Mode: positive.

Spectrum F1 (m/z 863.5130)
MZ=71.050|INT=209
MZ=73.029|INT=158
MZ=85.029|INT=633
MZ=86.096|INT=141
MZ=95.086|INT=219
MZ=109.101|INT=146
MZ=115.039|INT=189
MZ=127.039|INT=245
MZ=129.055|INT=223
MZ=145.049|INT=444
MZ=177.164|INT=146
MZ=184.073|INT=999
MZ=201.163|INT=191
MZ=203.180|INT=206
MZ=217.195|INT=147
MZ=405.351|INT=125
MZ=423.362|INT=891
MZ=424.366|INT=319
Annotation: Low-mass fragments fit 115.039 C5H7O3+, 109.101 C8H13+, 95.086 C7H11+, 86.096 C5H12N+, 85.029 C4H5O2+, 73.029 C3H5O2+, 71.050 C4H7O+. Elutes at 4.7 min.

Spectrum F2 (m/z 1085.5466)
MZ=85.029|INT=373 [C4H5O2+]
MZ=95.086|INT=345 [C7H11+]
MZ=109.101|INT=241 [C8H13+]
MZ=127.039|INT=429 [C6H7O3+]
MZ=135.117|INT=253 [C10H15+]
MZ=141.018|INT=347 [C6H5O4+]
MZ=145.049|INT=533 [C6H9O4+]
MZ=161.132|INT=160 [C12H17+]
MZ=175.148|INT=180 [C13H19+]
MZ=177.164|INT=220 [C13H21+]
MZ=189.164|INT=215 [C14H21+]
MZ=201.164|INT=169 [C15H21+]
MZ=203.180|INT=328 [C15H23+]
MZ=217.195|INT=259 [C16H25+]
MZ=229.196|INT=180 [C17H25+]
MZ=405.352|INT=193 [C30H45+]
MZ=423.362|INT=999 [C30H47O+]
MZ=424.366|INT=297
Annotation: C54H85O22+; most likely C54H84O22 as [M+H]+. No structure assigned. Elutes at 4.7 min.
Structure candidates for C54H84O22 [M+H]+, most likely first: CC1=C(O)C(=O)CC(OC2CC(C)(C)CC3C4=CCC5C6(C)CCC(OC7OC(C(=O)O)C(O)C(O)C7OC7OC(CO)C(O)C(O)C7OC7OC(CO)C(O)C(O)C7O)C(C)(CO)C6CCC5(C)C4(C)CCC23C)O1, p=23%; CC1=C(O)C(=O)CC(OC23CCC(C)(C)CC2C2=CCC4C5(C)CCC(OC6OC(C(=O)O)C(O)C(O)C6OC6OC(CO)C(O)C(O)C6OC6OC(CO)C(O)C(O)C6O)C(C)(CO)C5CCC4(C)C2(C)CC3C)O1, p=3%; not listed, p=74%

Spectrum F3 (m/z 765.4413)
MZ=85.028|INT=222 [C4H5O2+]
MZ=95.085|INT=458 [C7H11+]
MZ=97.028|INT=227 [C5H5O2+]
MZ=109.101|INT=325 [C8H13+]
MZ=135.117|INT=229 [C10H15+]
MZ=141.018|INT=885 [C6H5O4+]
MZ=149.133|INT=305 [C11H17+]
MZ=159.029|INT=217 [C6H7O5+]
MZ=161.132|INT=235 [C12H17+]
MZ=175.148|INT=249 [C13H19+]
MZ=177.164|INT=215 [C13H21+]
MZ=201.163|INT=237 [C15H21+]
MZ=203.180|INT=241 [C15H23+]
MZ=219.175|INT=309 [C15H23O+]
MZ=245.190|INT=463 [C17H25O+]
MZ=421.346|INT=654 [C30H45O+]
MZ=439.357|INT=999 [C30H47O2+]
MZ=440.360|INT=292
Annotation: Tentatively CC1(C)CC(=O)C2(C)CCC3(C)C(=CCC4C5(C)CCC(OC6OC(C(=O)O)C(O)C(O)C6OC6OCC(O)C(O)C6O)C(C)(CO)C5CCC43C)C2C1 or a related isomer (C41H64O13, [M+H]+). Elutes at 4.7 min.

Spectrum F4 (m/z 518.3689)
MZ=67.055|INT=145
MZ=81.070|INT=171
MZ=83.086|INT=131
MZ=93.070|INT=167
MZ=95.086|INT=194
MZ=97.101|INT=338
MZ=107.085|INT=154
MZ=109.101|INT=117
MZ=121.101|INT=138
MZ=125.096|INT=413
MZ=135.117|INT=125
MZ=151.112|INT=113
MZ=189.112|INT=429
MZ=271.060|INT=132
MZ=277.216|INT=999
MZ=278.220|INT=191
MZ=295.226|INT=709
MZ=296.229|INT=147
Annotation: Low-mass fragments fit 135.117 C10H15+, 121.101 C9H13+, 109.101 C8H13+, 107.085 C8H11+, 97.101 C7H13+, 95.086 C7H11+, 93.070 C7H9+, 83.086 C6H11+, 81.070 C6H9+, 67.055 C5H7+. Ranked ion formulas (unconfirmed): C27H52NO8+ (score 0.39, explains 91%). Elutes at 4.8 min.

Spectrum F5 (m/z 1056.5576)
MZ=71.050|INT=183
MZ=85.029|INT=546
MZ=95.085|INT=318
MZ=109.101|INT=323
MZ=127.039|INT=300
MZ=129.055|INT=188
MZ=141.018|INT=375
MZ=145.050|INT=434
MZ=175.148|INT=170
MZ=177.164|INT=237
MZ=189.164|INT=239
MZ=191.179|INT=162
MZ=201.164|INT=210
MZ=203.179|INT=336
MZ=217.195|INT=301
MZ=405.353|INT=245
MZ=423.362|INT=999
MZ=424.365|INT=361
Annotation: Low-mass fragments fit 109.101 C8H13+, 95.085 C7H11+, 85.029 C4H5O2+, 71.050 C4H7O+. Elutes at 4.8 min.

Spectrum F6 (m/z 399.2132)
MZ=67.054|INT=84 [C5H7+]
MZ=71.086|INT=81 [C5H11+]
MZ=79.054|INT=50 [C6H7+]
MZ=81.070|INT=85 [C6H9+]
MZ=88.076|INT=57
MZ=91.054|INT=58 [C7H7+]
MZ=93.070|INT=76 [C7H9+]
MZ=95.086|INT=116 [C7H11+]
MZ=107.085|INT=58 [C8H11+]
MZ=109.101|INT=66 [C8H13+]
MZ=111.044|INT=56 [C6H7O2+]
MZ=121.101|INT=70 [C9H13+]
MZ=133.101|INT=71 [C10H13+]
MZ=151.112|INT=58 [C10H15O+]
MZ=155.107|INT=83 [C9H15O2+]
MZ=200.128|INT=81
MZ=365.195|INT=54
MZ=399.214|INT=999 [C22H32NaO5+ precursor]
Annotation: Ion formula probably C22H32NaO5+. Elutes at 4.8 min.

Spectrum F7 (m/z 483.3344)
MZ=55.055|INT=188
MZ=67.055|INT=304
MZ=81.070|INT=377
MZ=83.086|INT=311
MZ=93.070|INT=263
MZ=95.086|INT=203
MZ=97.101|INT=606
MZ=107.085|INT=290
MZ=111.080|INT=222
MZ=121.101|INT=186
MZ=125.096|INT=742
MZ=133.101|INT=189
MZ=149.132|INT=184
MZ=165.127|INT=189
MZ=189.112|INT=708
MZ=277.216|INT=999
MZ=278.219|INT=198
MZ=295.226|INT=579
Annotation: Low-mass fragments fit 149.132 C11H17+, 133.101 C10H13+, 121.101 C9H13+, 107.085 C8H11+, 97.101 C7H13+, 95.086 C7H11+, 93.070 C7H9+, 83.086 C6H11+, 81.070 C6H9+, 67.055 C5H7+, 55.055 C4H7+. Ranked ion formulas (unconfirmed): C27H47O7+ (score 0.17, explains 96%). Elutes at 4.8 min.

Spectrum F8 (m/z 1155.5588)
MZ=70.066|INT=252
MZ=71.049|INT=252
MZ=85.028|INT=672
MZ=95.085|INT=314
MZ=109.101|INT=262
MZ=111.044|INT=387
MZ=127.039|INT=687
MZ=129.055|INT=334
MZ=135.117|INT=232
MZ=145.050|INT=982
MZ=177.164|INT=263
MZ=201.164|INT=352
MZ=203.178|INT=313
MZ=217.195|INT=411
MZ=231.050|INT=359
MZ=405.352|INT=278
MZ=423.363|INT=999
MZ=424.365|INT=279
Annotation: Low-mass fragments fit 135.117 C10H15+, 109.101 C8H13+, 95.085 C7H11+, 85.028 C4H5O2+, 71.049 C4H7O+, 70.066 C4H8N+. Often a marker: 70.066 (proline immonium); isomers are possible. Elutes at 4.8 min.

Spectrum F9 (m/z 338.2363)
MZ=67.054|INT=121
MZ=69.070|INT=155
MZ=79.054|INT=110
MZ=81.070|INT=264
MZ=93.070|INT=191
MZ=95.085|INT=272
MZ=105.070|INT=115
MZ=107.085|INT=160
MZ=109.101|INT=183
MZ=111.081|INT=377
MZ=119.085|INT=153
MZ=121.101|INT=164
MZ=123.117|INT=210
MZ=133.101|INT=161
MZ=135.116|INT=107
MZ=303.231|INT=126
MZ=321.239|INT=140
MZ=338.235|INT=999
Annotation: Low-mass fragments fit 135.116 C10H15+, 133.101 C10H13+, 123.117 C9H15+, 121.101 C9H13+, 119.085 C9H11+, 109.101 C8H13+, 107.085 C8H11+, 105.070 C8H9+, 95.085 C7H11+, 93.070 C7H9+, 81.070 C6H9+, 79.054 C6H7+, 69.070 C5H9+, 67.054 C5H7+. Ranked ion formulas (unconfirmed): C16H36NO4S+ (score 0.10, explains 83%). Elutes at 4.8 min.

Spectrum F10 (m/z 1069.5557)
MZ=71.049|INT=208 [C4H7O+]
MZ=85.029|INT=624 [C4H5O2+]
MZ=95.086|INT=326 [C7H11+]
MZ=109.101|INT=268 [C8H13+]
MZ=121.101|INT=168 [C9H13+]
MZ=127.039|INT=463 [C6H7O3+]
MZ=129.055|INT=218 [C6H9O3+]
MZ=135.117|INT=226 [C10H15+]
MZ=141.018|INT=338 [C6H5O4+]
MZ=145.050|INT=559 [C6H9O4+]
MZ=177.164|INT=221 [C13H21+]
MZ=189.164|INT=211 [C14H21+]
MZ=201.164|INT=244 [C15H21+]
MZ=203.179|INT=345 [C15H23+]
MZ=217.195|INT=272 [C16H25+]
MZ=405.353|INT=172 [C30H45+]
MZ=423.362|INT=999 [C30H47O+]
MZ=424.366|INT=288
Annotation: [M+H]+ of C54H84O21; probably Soyasaponin bg, CC1=C(O)C(=O)CC(OC2CC(C)(C)CC3C4=CCC5C6(C)CCC(OC7OC(C(=O)O)C(O)C(O)C7OC7OC(CO)C(O)C(O)C7OC7OC(C)C(O)C(O)C7O)C(C)(CO)C6CCC5(C)C4(C)CCC23C)O1 or a near isomer. Elutes at 4.8 min.
Structure candidates, most likely first: Soyasaponin bg, CC1=C(O)C(=O)CC(OC2CC(C)(C)CC3C4=CCC5C6(C)CCC(OC7OC(C(=O)O)C(O)C(O)C7OC7OC(CO)C(O)C(O)C7OC7OC(C)C(O)C(O)C7O)C(C)(CO)C6CCC5(C)C4(C)CCC23C)O1 as [M+H]+, p=21%; Primulic acid, CC1OC(OC2C(OC3CCC4(C)C(CCC5(C)C4CC=C4C6CC(C)(C)CCC6(CO)C(O)CC45C)C3(C)C)OC(C(=O)O)C(OC3OC(COC4OC(CO)C(O)C(O)C4O)C(O)C(O)C3O)C2O)C(O)C(O)C1O as [M+H-2H2O]+, p=3%; not listed, p=76%

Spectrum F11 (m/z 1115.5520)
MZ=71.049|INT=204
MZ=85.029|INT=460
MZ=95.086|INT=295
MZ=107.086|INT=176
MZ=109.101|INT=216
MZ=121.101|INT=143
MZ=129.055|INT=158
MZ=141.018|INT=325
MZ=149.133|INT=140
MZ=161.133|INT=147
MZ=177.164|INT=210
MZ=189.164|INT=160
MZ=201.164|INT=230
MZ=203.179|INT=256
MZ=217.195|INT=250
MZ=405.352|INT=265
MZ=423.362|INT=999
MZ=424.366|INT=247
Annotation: Low-mass fragments fit 161.133 C12H17+, 149.133 C11H17+, 121.101 C9H13+, 109.101 C8H13+, 107.086 C8H11+, 95.086 C7H11+, 85.029 C4H5O2+, 71.049 C4H7O+. Elutes at 4.8 min.

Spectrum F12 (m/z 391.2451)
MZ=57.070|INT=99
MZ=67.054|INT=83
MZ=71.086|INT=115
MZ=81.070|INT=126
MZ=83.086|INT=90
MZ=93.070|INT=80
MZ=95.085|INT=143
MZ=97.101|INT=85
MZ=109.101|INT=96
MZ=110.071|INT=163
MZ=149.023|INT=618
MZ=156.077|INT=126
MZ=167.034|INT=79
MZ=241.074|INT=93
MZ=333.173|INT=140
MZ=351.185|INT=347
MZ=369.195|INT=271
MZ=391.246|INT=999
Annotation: Low-mass fragments fit 109.101 C8H13+, 97.101 C7H13+, 95.085 C7H11+, 93.070 C7H9+, 83.086 C6H11+, 81.070 C6H9+, 71.086 C5H11+, 67.054 C5H7+, 57.070 C4H9+. Elutes at 4.8 min.

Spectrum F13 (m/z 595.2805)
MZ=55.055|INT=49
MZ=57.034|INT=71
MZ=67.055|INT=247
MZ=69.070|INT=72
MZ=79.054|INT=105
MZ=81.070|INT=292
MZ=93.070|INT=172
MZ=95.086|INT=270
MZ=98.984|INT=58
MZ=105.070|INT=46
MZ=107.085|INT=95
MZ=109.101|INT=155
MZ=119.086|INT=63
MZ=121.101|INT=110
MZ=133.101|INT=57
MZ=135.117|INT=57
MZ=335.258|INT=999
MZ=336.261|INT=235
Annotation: Low-mass fragments fit 135.117 C10H15+, 133.101 C10H13+, 121.101 C9H13+, 119.086 C9H11+, 109.101 C8H13+, 107.085 C8H11+, 95.086 C7H11+, 93.070 C7H9+, 81.070 C6H9+, 79.054 C6H7+, 69.070 C5H9+, 67.055 C5H7+, 57.034 C3H5O+. Elutes at 4.8 min.

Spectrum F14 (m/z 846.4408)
MZ=69.034|INT=43 [C4H5O+]
MZ=107.086|INT=46 [C8H11+]
MZ=119.086|INT=999 [C9H11+]
MZ=120.089|INT=69
MZ=129.055|INT=32
MZ=135.080|INT=295 [C9H11O+]
MZ=136.084|INT=22
MZ=147.065|INT=28
MZ=281.138|INT=45 [C15H21O5+]
MZ=415.211|INT=116 [C24H31O6+]
MZ=416.215|INT=26
Annotation: Ion formula probably C48H64NO12+. Another ion of the same compound would help confirm this. Elutes at 4.9 min.

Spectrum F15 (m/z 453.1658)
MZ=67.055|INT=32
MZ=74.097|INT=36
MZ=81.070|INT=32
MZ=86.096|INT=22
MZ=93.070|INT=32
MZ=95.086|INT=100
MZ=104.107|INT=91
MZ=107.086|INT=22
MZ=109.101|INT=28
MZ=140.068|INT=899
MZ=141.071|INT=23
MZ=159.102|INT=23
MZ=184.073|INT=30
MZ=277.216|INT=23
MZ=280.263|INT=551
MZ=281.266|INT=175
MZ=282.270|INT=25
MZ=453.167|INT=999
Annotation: Low-mass fragments fit 104.107 C5H14NO+, 95.086 C7H11+. Elutes at 4.9 min.

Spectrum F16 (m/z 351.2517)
MZ=67.055|INT=298 [C5H7+]
MZ=79.054|INT=420 [C6H7+]
MZ=81.070|INT=437 [C6H9+]
MZ=91.054|INT=333 [C7H7+]
MZ=93.070|INT=619 [C7H9+]
MZ=95.086|INT=389 [C7H11+]
MZ=105.070|INT=470 [C8H9+]
MZ=107.086|INT=446 [C8H11+]
MZ=119.085|INT=556 [C9H11+]
MZ=121.101|INT=507 [C9H13+]
MZ=133.101|INT=599 [C10H13+]
MZ=135.117|INT=490 [C10H15+]
MZ=147.117|INT=676 [C11H15+]
MZ=159.117|INT=310 [C12H15+]
MZ=161.132|INT=443 [C12H17+]
MZ=241.195|INT=305 [C18H25+]
MZ=259.205|INT=999 [C18H27O+ loss of C3H8O3]
MZ=351.254|INT=312 [C21H35O4+ precursor]
Annotation: C21H35O4+; most likely C21H34O4 as [M+H]+. No structure assigned. Elutes at 4.9 min.

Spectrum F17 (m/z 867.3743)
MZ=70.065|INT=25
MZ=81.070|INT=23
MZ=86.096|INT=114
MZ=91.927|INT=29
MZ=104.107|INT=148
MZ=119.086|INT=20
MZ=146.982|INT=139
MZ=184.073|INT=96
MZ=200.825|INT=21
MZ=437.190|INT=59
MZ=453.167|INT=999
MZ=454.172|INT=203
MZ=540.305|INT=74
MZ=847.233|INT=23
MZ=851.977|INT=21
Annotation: Low-mass fragments fit 104.107 C5H14NO+, 86.096 C5H12N+. Elutes at 4.9 min.

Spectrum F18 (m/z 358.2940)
MZ=81.070|INT=977 [C6H9+]
MZ=83.086|INT=466 [C6H11+]
MZ=93.070|INT=486 [C7H9+]
MZ=95.086|INT=904 [C7H11+]
MZ=107.086|INT=663 [C8H11+]
MZ=109.101|INT=637 [C8H13+]
MZ=119.086|INT=473 [C9H11+]
MZ=121.101|INT=627 [C9H13+]
MZ=133.101|INT=598 [C10H13+]
MZ=135.117|INT=999 [C10H15+]
MZ=147.117|INT=803 [C11H15+]
MZ=149.133|INT=608 [C11H17+]
MZ=161.133|INT=815 [C12H17+]
MZ=163.148|INT=386 [C12H19+]
MZ=175.148|INT=538 [C13H19+]
MZ=189.164|INT=382 [C14H21+]
MZ=201.164|INT=527
MZ=215.180|INT=554
Annotation: C20H40NO4+; most likely C20H36O4 as [M+NH4]+. No structure assigned. A better scan would help confirm this. Elutes at 4.9 min.

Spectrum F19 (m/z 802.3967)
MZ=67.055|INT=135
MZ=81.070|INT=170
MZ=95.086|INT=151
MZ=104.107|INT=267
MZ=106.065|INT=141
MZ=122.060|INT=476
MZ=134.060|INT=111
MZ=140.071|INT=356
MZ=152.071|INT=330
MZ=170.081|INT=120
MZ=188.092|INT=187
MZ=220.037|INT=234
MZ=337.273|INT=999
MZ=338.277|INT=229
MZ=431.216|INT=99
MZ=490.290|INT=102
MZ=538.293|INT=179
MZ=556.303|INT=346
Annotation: Low-mass fragments fit 106.065 C7H8N+, 104.107 C5H14NO+, 95.086 C7H11+, 81.070 C6H9+, 67.055 C5H7+. Often a marker: 104.107 (choline); isomers are possible. Elutes at 4.9 min.

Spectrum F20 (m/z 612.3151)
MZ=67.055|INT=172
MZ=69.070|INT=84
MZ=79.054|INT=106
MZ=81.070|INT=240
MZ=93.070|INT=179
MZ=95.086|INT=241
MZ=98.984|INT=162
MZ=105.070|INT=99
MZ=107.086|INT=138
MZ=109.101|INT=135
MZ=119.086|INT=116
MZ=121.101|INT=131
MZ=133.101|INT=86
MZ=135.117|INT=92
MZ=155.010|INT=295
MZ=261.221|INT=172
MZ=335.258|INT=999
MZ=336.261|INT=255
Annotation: Low-mass fragments fit 135.117 C10H15+, 133.101 C10H13+, 121.101 C9H13+, 119.086 C9H11+, 109.101 C8H13+, 107.086 C8H11+, 105.070 C8H9+, 95.086 C7H11+, 93.070 C7H9+, 81.070 C6H9+, 79.054 C6H7+, 69.070 C5H9+, 67.055 C5H7+. Ranked ion formulas (unconfirmed): C27H51NO12P+ (score 0.29, explains 94%). Elutes at 4.9 min.

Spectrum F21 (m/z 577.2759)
MZ=67.055|INT=215 [C5H7+]
MZ=79.054|INT=147 [C6H7+]
MZ=81.070|INT=321 [C6H9+]
MZ=93.070|INT=254 [C7H9+]
MZ=95.086|INT=301 [C7H11+]
MZ=98.984|INT=427 [H4O4P+]
MZ=107.086|INT=193 [C8H11+]
MZ=109.101|INT=170 [C8H13+]
MZ=119.086|INT=109 [C9H11+]
MZ=121.101|INT=232 [C9H13+]
MZ=131.086|INT=107 [C10H11+]
MZ=135.117|INT=191 [C10H15+]
MZ=145.101|INT=109 [C11H13+]
MZ=149.133|INT=161 [C11H17+]
MZ=155.010|INT=999 [C3H8O5P+]
MZ=243.211|INT=186 [C18H27+]
MZ=261.221|INT=337 [C18H29O+]
MZ=335.257|INT=401 [C21H35O3+]
Annotation: Ion formula probably C27H46O11P+. Elutes at 4.9 min.

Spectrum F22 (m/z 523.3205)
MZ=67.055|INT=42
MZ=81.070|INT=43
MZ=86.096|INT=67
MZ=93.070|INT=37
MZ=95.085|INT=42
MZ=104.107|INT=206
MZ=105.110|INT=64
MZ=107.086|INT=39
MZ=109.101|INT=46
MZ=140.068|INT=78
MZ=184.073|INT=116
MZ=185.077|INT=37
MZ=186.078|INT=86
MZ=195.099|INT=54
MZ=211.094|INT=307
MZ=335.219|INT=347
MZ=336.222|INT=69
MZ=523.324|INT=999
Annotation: Low-mass fragments fit 109.101 C8H13+, 107.086 C8H11+, 104.107 C5H14NO+, 95.085 C7H11+, 93.070 C7H9+, 86.096 C5H12N+, 81.070 C6H9+, 67.055 C5H7+. Often a marker: 104.107 (choline); isomers are possible. Elutes at 4.9 min.

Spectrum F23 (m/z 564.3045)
MZ=86.097|INT=174 [C5H12N+]
MZ=104.107|INT=999 [C5H14NO+]
MZ=105.110|INT=46
MZ=146.982|INT=143 [C2H5NaO4P+]
MZ=505.232|INT=258 [C25H39NaO7P+ loss of C3H9N]
MZ=506.236|INT=77
MZ=564.305|INT=41 [C28H48NNaO7P+ precursor]
Annotation: Tentatively the lipid LPC 20:5 (C28H48NO7P, [M+Na]+). Elutes at 4.9 min.

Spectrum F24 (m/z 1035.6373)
MZ=60.081|INT=32
MZ=73.934|INT=28
MZ=86.097|INT=107 [C5H12N+]
MZ=104.107|INT=999 [C5H14NO+]
MZ=105.110|INT=48
MZ=121.038|INT=28
MZ=125.000|INT=34
MZ=162.877|INT=25
MZ=170.011|INT=30
MZ=184.073|INT=651 [C5H15NO4P+]
MZ=254.803|INT=31
MZ=266.751|INT=30
MZ=350.218|INT=29
MZ=518.324|INT=161
MZ=586.374|INT=30
MZ=640.297|INT=30
MZ=749.148|INT=32
Annotation: Likely the lipid LPC 18:3 (C26H48NO7P, [2M+H]+). Another ion of the same compound would help confirm this. Elutes at 5.0 min.

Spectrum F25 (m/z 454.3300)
MZ=60.081|INT=39
MZ=86.096|INT=101 [C5H12N+]
MZ=104.107|INT=999 [C5H14NO+]
MZ=105.110|INT=47
MZ=125.000|INT=56 [C2H6O4P+]
MZ=140.068|INT=38
MZ=184.073|INT=130 [C5H15NO4P+]
MZ=454.329|INT=132 [C22H49NO6P+ precursor]
Annotation: Likely the lipid LPC O-14:0 (C22H48NO6P, [M+H]+). Elutes at 5.0 min.

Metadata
Sample origin: Mus musculus
Acquired on: Q Exactive
Study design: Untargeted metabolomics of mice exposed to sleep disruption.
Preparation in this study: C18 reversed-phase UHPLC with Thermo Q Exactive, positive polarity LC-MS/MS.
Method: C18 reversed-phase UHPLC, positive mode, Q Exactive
Treatment: sleep disruption (group not specified)
Strain: C57BL/6N
Title: ONR MouseStudy
Keywords: Sleep disruption
Repository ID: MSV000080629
